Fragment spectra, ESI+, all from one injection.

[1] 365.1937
59.0495 3 C3H7O+
79.8929 2
135.8480 2
180.0263 2
185.0418 7 C6H10NaO5+
203.0521 17 C6H12NaO6+
204.0564 2
232.9288 2
365.1938 100 C18H30NaO6+ precursor
Call: Best ion formula, uncertain: C18H30NaO6+. Confidence 0.83. tR 6.7 min.

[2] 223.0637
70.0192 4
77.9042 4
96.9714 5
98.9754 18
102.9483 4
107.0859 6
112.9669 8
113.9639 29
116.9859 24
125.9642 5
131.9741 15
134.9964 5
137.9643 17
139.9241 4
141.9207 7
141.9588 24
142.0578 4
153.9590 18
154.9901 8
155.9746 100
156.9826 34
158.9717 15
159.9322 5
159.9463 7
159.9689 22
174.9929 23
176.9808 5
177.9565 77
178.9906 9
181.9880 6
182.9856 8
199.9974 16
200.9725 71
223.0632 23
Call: Reads as inorganic or metal-containing ion. This scan alone may not settle the call. Confidence 0.78. tR 6.7 min.

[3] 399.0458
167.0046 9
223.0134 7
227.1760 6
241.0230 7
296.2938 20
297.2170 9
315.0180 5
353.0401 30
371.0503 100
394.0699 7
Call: Mass differences fit CO to 371.0503, CH2O2 to 353.0401. tR 6.7 min.

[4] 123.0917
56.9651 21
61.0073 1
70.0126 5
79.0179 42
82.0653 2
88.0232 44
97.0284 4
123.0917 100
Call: Best ion formula, uncertain: C7H11N2+. The call may need more than this one scan. tR 6.7 min.

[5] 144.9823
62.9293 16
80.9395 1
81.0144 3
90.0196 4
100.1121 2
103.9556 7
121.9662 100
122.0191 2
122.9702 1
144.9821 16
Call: Reads as inorganic or metal-containing ion. Confidence 0.80. tR 6.7 min.

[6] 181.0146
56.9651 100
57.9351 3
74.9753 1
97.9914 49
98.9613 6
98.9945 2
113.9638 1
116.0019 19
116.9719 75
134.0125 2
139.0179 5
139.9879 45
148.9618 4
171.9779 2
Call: Reads as inorganic or metal-containing ion. Confidence 0.80. tR 6.7 min.

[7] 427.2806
66.0824 6
71.0858 10 C5H11+
89.0597 15
115.0755 8 C6H11O2+
116.1082 6
211.0371 7
223.1425 8
225.1588 66 C12H21N2O2+
232.9278 12
241.1528 7
242.1394 25 C12H20NO4+
243.0161 8
250.9396 12
255.1710 74 C13H23N2O3+
261.0277 15
276.8649 7
295.2012 100 C16H27N2O3+
298.1346 6
309.2786 10 C20H37O2+
325.2117 86 C17H29N2O4+
355.2220 16 C18H31N2O5+ (C4H8O lost)
395.2509 12
406.7622 7
Call: Ion C22H39N2O6+, likely [M+H]+ of C22H38N2O6; structure open. Confidence 0.73. tR 6.8 min.

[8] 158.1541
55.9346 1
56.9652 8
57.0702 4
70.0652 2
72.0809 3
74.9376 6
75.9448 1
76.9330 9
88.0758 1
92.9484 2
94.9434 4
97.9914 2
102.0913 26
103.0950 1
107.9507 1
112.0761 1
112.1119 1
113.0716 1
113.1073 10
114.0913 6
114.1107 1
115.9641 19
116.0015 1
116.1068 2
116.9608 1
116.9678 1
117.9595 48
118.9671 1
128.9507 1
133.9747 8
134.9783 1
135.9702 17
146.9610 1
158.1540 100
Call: Best ion formula, uncertain: C9H20NO+. The call may need more than this one scan. tR 6.8 min.

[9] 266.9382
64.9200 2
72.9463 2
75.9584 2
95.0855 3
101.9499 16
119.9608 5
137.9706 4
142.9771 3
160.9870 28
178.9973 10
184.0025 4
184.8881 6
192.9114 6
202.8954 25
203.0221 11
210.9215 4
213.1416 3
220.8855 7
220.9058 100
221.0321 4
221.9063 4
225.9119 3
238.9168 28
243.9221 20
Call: Reads as inorganic or metal-containing ion. Confidence 0.80. tR 6.8 min.

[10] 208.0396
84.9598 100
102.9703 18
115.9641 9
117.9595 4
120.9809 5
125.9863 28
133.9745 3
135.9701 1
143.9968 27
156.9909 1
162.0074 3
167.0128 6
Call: Reads as calcium adduct ion (CaC7H10N3O2+). Confidence 0.80. tR 6.9 min.

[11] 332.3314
58.0655 8 C3H8N+
60.9077 3
86.9572 3
91.0541 31 C7H7+
113.0547 3
117.1009 4
117.9914 3
135.0029 12
178.1392 3
240.2686 21 C16H34N+ (C7H8 lost)
276.1586 15
285.8546 4
309.8727 4
332.3307 100 C23H42N+ precursor
Call: Likely Benzyl-dimethyl-tetradecylammonium, CCCCCCCCCCCCCC[N+](C)(C)Cc1ccccc1 or a close isomer (C23H42N, [M]+). Class: Benzene and substituted derivatives. Confidence 0.88. tR 6.9 min.
Possible structures for C23H42N [M]+ (probability): Benzyl-dimethyl-tetradecylammonium, CCCCCCCCCCCCCC[N+](C)(C)Cc1ccccc1: 39% | none of these: 61%

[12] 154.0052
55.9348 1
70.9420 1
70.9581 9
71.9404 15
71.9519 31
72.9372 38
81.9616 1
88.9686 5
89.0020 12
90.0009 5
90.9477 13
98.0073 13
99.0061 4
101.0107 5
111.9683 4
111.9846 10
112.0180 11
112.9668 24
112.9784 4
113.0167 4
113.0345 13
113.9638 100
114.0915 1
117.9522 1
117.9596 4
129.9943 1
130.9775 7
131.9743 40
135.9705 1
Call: Reads as inorganic or metal-containing ion. Confidence 0.80. tR 6.9 min.

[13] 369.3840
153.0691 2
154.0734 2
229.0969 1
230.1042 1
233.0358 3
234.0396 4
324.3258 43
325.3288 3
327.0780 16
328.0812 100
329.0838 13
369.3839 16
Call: The ion is C23H49N2O+. This scan alone may not settle the call. Much of the strong signal is not assigned to this ion. tR 7.0 min.

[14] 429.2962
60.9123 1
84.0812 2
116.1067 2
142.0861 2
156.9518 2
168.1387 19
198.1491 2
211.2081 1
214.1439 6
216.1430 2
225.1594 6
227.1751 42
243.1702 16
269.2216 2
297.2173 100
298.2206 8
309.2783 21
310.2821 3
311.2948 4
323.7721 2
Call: Formula candidates: C22H41N2O6+ (80% of fragment height). The first would be C22H40N2O6 as [M+H]+. Under C22H41N2O6+: assigned ions: 309.2783 C20H37O2+, 297.2173 C16H29N2O3+, 243.1702 C12H23N2O3+, 227.1751 C12H23N2O2+, 225.1594 C12H21N2O2+, 214.1439 C11H20NO3+, 168.1387 C10H18NO+. tR 7.0 min.

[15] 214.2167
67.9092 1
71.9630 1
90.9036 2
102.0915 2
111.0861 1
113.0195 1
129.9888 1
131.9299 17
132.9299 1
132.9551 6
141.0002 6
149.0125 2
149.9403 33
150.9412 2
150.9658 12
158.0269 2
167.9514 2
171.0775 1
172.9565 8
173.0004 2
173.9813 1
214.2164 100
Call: Reads as inorganic or metal-containing ion. This scan alone may not settle the call. Confidence 0.78. tR 7.0 min.

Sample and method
Acquired on: Q Exactive
Study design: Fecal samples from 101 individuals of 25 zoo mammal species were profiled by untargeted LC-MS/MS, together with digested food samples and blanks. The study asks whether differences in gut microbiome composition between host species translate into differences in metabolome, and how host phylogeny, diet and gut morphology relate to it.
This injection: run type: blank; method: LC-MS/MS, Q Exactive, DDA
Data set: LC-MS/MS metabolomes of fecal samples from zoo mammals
